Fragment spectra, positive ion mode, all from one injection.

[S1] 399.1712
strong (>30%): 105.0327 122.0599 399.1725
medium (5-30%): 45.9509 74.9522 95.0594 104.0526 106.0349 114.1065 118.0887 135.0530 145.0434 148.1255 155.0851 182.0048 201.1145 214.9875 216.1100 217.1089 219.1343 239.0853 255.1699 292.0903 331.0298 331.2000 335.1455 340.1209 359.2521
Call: Ion formula probably C23H24N2NaO3+. This ion alone may not settle the call. tR 3.4 min.
Peaks:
292.0903 = C16H15NNaO3+
239.0853 = C19H11+
155.0851 = C12H11+
135.0530 = C5H8N2NaO+
122.0599 = C7H8NO+

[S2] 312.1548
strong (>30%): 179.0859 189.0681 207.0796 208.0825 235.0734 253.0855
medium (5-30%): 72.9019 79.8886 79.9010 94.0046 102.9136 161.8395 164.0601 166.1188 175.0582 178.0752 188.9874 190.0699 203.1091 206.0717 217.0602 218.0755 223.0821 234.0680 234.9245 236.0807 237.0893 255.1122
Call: Ion formula probably C17H23NNaO3+. This ion alone may not settle the call. tR 3.1 min.
Peaks:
253.0855 = C14H14NaO3+ (loss of C3H9N)
237.0893 = C14H14NaO2+ (loss of C3H9NO)
218.0755 = C10H13NNaO3+ (loss of C7H10)
189.0681 = C15H9+
179.0859 = C14H11+
166.1188 = C8H17NNaO+

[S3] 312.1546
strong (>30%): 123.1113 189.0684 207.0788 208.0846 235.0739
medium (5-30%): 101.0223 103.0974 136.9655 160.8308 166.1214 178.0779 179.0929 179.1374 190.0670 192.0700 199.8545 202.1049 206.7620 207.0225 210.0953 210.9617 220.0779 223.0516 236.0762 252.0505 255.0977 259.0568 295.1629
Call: Ion formula probably C17H23NNaO3+. This ion alone may not settle the call. Some main peaks are unassigned, so the spectrum may be mixed. tR 3.0 min.

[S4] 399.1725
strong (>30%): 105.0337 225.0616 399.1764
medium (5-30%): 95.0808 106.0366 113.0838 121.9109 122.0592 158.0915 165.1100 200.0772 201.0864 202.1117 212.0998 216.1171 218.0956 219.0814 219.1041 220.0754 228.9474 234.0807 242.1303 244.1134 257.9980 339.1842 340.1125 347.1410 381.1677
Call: Ion formula probably C23H24N2NaO3+. This ion alone may not settle the call. tR 3.4 min.
Peaks:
347.1410 = C21H19N2O3+ (loss of C2H5Na)
244.1134 = C18H14N+
225.0616 = C11H10N2NaO2+
220.0754 = C15H10NO+
219.0814 = C16H11O+
201.0864 = C11H14NaO2+
105.0337 = C7H5O+

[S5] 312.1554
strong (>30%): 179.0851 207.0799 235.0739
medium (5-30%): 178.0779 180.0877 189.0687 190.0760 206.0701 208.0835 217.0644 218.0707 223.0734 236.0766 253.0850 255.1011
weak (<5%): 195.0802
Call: Probably not a sample metabolite as such: calcium adduct ion, CaC17H24N2O+. tR 3.1 min.

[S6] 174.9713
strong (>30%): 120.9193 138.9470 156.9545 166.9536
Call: Likely inorganic or metal-containing ion. A better scan would help confirm this. tR 1.0 min.

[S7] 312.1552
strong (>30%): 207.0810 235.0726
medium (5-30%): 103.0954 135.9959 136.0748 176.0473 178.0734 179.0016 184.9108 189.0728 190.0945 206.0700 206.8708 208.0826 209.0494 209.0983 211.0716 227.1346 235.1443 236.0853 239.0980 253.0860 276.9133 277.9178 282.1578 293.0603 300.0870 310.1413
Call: Ion formula probably C17H23NNaO3+. This ion alone may not settle the call. tR 3.0 min.

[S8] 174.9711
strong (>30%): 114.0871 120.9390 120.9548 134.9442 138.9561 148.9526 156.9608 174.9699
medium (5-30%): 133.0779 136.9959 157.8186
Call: Likely inorganic or metal-containing ion. A better scan would help confirm this. tR 1.8 min.

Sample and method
Acquired on: maXis
This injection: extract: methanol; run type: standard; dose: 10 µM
Data set: NIH Pharmacologically Active Library
